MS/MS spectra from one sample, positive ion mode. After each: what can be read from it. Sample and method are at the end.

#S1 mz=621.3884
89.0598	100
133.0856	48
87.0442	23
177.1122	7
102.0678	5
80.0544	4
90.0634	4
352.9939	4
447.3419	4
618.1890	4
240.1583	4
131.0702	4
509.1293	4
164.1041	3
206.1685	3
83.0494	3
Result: Low-mass fragments fit 89.0598 C4H9O2+, 87.0442 C4H7O2+. Often a marker: 89.0598 (polyethylene glycol unit); isomers are possible. Retention 5.8 min.

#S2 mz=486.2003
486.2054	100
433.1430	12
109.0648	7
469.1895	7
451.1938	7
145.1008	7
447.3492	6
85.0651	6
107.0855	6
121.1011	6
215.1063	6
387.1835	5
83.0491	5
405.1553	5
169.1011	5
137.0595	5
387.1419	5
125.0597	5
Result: Low-mass fragments fit 169.1011 C13H13+, 145.1008 C11H13+, 121.1011 C9H13+, 107.0855 C8H11+. Retention 5.3 min.

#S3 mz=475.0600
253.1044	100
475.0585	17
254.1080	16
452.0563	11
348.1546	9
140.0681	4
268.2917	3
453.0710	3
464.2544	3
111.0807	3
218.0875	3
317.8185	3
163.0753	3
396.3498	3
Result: Formula candidates: C19H20N2NaO7S2+ (score 0.14, explains 58%). Retention 7.5 min.

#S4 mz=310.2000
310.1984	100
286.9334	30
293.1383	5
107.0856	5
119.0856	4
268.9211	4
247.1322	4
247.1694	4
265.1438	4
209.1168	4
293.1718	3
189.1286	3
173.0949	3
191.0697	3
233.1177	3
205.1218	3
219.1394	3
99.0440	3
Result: Mass differences fit C2H7N to 265.1438. Low-mass fragments fit 119.0856 C9H11+, 107.0856 C8H11+. Retention 6.7 min.

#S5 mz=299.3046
282.2788	100	C18H36NO+ loss of NH3
283.2820	30
100.0757	7	C5H10NO+ loss of C13H29N
299.3051	6	C18H39N2O+ precursor
258.2789	2
95.0855	1
109.1013	1
83.0857	1
81.0701	1
Result: Tentatively N-(2-aminoethyl)hexadecanamide, CCCCCCCCCCCCCCCC(=O)NCCN or a related isomer (C18H38N2O, [M+H]+). Retention 9.9 min.
Structure candidates for C18H38N2O [M+H]+, most likely first: N-(2-aminoethyl)hexadecanamide, CCCCCCCCCCCCCCCC(=O)NCCN: 59%; something else: 41%

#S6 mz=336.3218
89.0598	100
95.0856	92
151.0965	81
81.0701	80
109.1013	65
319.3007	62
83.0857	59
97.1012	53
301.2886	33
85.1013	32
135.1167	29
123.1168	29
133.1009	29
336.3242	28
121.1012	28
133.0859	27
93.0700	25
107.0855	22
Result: Low-mass fragments fit 135.1167 C10H15+, 133.1009 C10H13+, 123.1168 C9H15+, 121.1012 C9H13+, 109.1013 C8H13+, 107.0855 C8H11+, 97.1012 C7H13+, 95.0856 C7H11+, 93.0700 C7H9+, 89.0598 C4H9O2+, 85.1013 C6H13+, 83.0857 C6H11+, 81.0701 C6H9+. Often a marker: 89.0598 (polyethylene glycol unit); isomers are possible. Retention 10.9 min.

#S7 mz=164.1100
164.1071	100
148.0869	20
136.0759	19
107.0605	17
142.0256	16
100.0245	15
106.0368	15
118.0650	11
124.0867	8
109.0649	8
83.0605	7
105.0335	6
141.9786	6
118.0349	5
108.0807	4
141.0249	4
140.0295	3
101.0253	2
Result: No annotation. Retention 7.3 min.

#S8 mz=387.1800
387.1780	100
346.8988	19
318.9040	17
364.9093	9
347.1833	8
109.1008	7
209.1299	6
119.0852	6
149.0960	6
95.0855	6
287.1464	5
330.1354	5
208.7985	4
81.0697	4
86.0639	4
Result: Best ion formula, uncertain: C20H28NaO6+. This scan alone may not settle the call. Retention 7.1 min.

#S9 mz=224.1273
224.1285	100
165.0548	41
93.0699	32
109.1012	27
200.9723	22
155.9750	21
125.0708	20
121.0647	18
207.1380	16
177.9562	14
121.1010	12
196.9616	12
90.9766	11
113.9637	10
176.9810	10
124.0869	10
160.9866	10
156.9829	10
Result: Best ion formula, uncertain: C12H18NO3+. Retention 7.1 min.

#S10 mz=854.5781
89.0598	100	C4H9O2+
133.0860	58	C6H13O3+
87.0441	28	C4H7O2+
226.9516	26
291.2321	26	C19H31O2+
158.9641	20
90.9766	18
85.1014	18	C6H13+
177.1123	18	C8H17O4+
247.2059	14	C17H27O+
252.8765	8
175.0961	6	C8H15O4+
447.3426	5
149.0957	5	C10H13O+
243.9414	5
242.8467	4
131.0710	4	C6H11O3+
135.0803	4	C9H11O+
Result: Ion C43H84NO15+, likely [M+NH4]+ of C43H80O15; structure open. Retention 10.6 min.
Structure candidates for C43H80O15 [M+NH4]+, most likely first: CCCCCCCCCc1ccc(OCCOCCOCCOCCOCCOCCOCCOCCOCCOCCOCCOCCOCCOCCO)cc1: 53%; CCCCCCC(C)(C)c1ccc(OCCOCCOCCOCCOCCOCCOCCOCCOCCOCCOCCOCCOCCOCCO)cc1: 5%; something else: 42%

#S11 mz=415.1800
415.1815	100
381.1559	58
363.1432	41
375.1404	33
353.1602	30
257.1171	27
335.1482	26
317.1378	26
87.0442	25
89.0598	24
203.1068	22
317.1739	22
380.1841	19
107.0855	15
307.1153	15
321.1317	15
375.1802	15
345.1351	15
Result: Low-mass fragments fit 107.0855 C8H11+, 89.0598 C4H9O2+, 87.0442 C4H7O2+. Often a marker: 89.0598 (polyethylene glycol unit); isomers are possible. Retention 5.2 min.

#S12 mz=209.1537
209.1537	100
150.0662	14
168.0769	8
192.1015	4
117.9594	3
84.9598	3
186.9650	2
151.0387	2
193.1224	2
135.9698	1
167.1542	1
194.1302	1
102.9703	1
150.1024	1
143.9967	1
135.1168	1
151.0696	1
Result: The ion is C13H21O2+. This scan alone may not settle the call. Retention 9.9 min.

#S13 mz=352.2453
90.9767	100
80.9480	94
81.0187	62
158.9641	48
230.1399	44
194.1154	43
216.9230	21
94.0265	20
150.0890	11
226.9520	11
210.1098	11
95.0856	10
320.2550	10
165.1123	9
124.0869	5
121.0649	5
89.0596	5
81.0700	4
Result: Ion C18H35NNaO4+, likely [M+Na]+ of C18H35NO4; structure open. Retention 10.7 min.

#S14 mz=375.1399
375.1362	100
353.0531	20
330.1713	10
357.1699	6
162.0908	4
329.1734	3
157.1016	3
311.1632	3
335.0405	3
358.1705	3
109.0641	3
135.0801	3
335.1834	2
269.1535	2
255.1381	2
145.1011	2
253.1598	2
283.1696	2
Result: Low-mass fragments fit 157.1016 C12H13+, 145.1011 C11H13+. Retention 6.7 min.

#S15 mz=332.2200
332.2209	100	C18H31NNaO3+ precursor
146.1093	68	C11H14+•
131.0855	59	C10H11+
315.1967	46
128.9535	40
287.2010	21
135.1165	21	C10H15+ loss of C8H16NNaO3
95.0853	19	C7H11+
122.0817	15	C4H12NO3+
107.0857	15	C8H11+
206.1294	15	C13H18O2+•
177.0907	14	C11H13O2+ loss of C7H18NNaO
121.1017	14	C9H13+
123.1166	14	C9H15+
105.0698	13	C8H9+
191.1063	13	C12H15O2+ loss of C6H16NNaO
81.0701	13	C6H9+
135.0807	13	C9H11O+ loss of C9H20NNaO2
Result: Tentatively the lipid FA 18:3;O2 amide (C18H31NO3, [M+Na]+). This ion alone may not settle the call. Retention 9.8 min.

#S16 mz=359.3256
240.2323	100	C15H30NO+ loss of C5H13NO2
241.2364	16
359.3269	9	C20H43N2O3+ precursor
233.1395	4
144.0654	4
201.1144	4
121.1014	2
151.0972	2
336.9115	2
120.1025	2
332.2109	2
318.0991	2
75.0004	2
330.8935	2
127.9529	2
109.0643	2
81.0699	1
Result: Tentatively CCCCCCCCCCCC(=O)NCCC[N+](C)(C)CC(O)CO or a related isomer (C20H43N2O3, [M]+). This scan alone may not settle the call. Retention 8.2 min.
Structure candidates for C20H43N2O3 [M]+, most likely first: CCCCCCCCCCCC(=O)NCCC[N+](C)(C)CC(O)CO: 64%; something else: 36%

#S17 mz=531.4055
105.0006	100	C3H5O2S+
90.9767	26
158.9641	21
226.9520	15
85.1014	12	C6H13+
107.9671	10
123.0114	9	C3H7O3S+
97.1011	8	C7H13+
243.9408	7
111.1168	7	C8H15+
83.0856	5	C6H11+
77.0058	5	C2H5OS+
345.2094	5	C18H33O4S+ loss of C12H26O
106.0042	2
476.2701	2
447.3441	2
285.0032	2
437.0810	1
Result: Likely CCCCCCCCCCCCOC(=O)CCSCCC(=O)OCCCCCCC(O)CCCCC or a close isomer (C30H58O5S, [M+H]+). Likely class: Carboxylic acids and derivatives. Retention 11.2 min.
Structure candidates for C30H58O5S [M+H]+, most likely first: Didodecyl 3,3'-sulphinylbispropionate, CCCCCCCCCCCCOC(=O)CC[S+]([O-])CCC(=O)OCCCCCCCCCCCC: 20%; CCCCCCCCCCCCOC(=O)CCSCC(O)C(=O)OCCCCCCCCCCCC: 7%; CCCCCCCCCCCCOC(=O)CCSCCC(=O)OCCCCCCCCCCCCO (in silico): 6%; CCCCCCCCCCCCOC(=O)CCSCCC(=O)OCCCCCCC(O)CCCCC: 5%; something else: 62%

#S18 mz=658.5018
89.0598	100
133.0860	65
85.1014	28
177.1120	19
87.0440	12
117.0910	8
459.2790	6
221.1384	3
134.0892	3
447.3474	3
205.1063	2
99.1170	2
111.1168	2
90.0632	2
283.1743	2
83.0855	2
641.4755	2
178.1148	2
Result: Low-mass fragments fit 89.0598 C4H9O2+, 87.0440 C4H7O2+, 85.1014 C6H13+. Often a marker: 89.0598 (polyethylene glycol unit); isomers are possible. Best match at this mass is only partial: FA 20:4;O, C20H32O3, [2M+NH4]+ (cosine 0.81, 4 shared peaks). Retention 10.8 min.

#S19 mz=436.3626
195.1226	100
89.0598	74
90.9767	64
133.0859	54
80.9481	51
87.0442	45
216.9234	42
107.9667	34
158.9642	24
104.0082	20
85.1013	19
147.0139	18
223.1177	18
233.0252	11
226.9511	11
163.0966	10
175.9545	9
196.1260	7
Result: Low-mass fragments fit 89.0598 C4H9O2+, 87.0442 C4H7O2+, 85.1013 C6H13+. Often a marker: 89.0598 (polyethylene glycol unit); isomers are possible. Retention 11.5 min.

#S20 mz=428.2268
115.0754	100	C6H11O2+
109.0651	51	C7H9O+
97.0650	50	C6H9O+
121.0649	46	C8H9O+
147.0807	11	C10H11O+
81.0699	10	C6H9+
165.0916	10	C10H13O2+
95.0492	8	C6H7O+
133.0654	7	C9H9O+
163.0753	7	C10H11O2+
133.1016	7	C10H13+
123.0806	7	C8H11O+
364.9059	6
105.0699	6	C8H9+
237.0896	6
154.8163	6
166.0942	6
Result: Ion C21H34NO8+, likely [M+NH4]+ of C21H30O8; structure open. This ion alone may not settle the call. Retention 7.8 min.

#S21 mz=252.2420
252.2433	100	C15H30N3+ precursor
125.1071	20	C7H13N2+ loss of C8H17N
235.1315	4
207.1384	3
189.1271	3
210.9511	3
207.1853	2	C13H23N2+ loss of C2H7N
104.1070	2
109.1010	2	C8H13+ loss of C7H17N3
217.1218	2
207.9893	2
184.1571	2
175.0768	2
149.0961	2
107.0855	2	C8H11+ loss of C7H19N3
179.1063	2
198.2135	1
83.0492	1
Result: Ion C15H30N3+, likely [M+H]+ of C15H29N3; structure open. This scan alone may not settle the call. Retention 7.4 min.
Structure candidates for C15H29N3 [M+H]+, most likely first: 2,3-dicyclohexyl-1,1-dimethylguanidine, CN(C)C(=NC1CCCCC1)NC1CCCCC1: 22%; something else: 78%

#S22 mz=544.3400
184.0734	100	C5H15NO4P+
86.0966	10	C5H12N+
185.0769	5
124.9998	5	C2H6O4P+
503.3201	2
104.1071	2
323.1606	1
Result: Tentatively the lipid LPC 20:4 (C28H50NO7P, [M+H]+). Retention 10.0 min.

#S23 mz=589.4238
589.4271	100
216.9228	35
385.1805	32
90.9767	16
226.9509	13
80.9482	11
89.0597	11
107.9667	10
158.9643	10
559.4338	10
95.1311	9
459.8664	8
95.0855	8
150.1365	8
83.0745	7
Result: Best ion formula, uncertain: C30H62NaO9+. This ion alone may not settle the call. Retention 11.3 min.

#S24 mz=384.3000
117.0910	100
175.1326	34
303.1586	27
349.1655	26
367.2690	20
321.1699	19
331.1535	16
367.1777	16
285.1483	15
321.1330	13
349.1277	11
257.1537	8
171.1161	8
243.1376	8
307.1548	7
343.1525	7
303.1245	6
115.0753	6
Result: Unassigned. Retention 6.1 min.

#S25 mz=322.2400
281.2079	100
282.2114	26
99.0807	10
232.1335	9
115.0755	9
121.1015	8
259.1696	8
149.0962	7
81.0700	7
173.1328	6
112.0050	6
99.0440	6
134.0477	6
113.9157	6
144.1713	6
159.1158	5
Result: Low-mass fragments fit 173.1328 C13H17+, 121.1015 C9H13+, 81.0700 C6H9+. Retention 9.5 min.

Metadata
Source given for the study: environmental samples
Acquired on: Q Exactive
Preparation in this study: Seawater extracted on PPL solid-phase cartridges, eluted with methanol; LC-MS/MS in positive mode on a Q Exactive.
Material: seawater dissolved organic matter
Method: positive mode
Extract: PPL solid-phase extraction
Data set: Marine DOM Hawaii K-Bay Survey
